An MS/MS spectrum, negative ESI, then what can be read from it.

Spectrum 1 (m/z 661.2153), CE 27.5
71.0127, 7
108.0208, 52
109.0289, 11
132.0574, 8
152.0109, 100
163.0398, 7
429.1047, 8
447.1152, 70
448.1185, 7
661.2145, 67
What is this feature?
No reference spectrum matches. No formula scored well. Low-mass fragments fit 132.0574 C7H6N3-, 108.0208 C4H2N3O-.

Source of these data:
Study organism: Solidago canadensis
MS platform: Q Exactive
Data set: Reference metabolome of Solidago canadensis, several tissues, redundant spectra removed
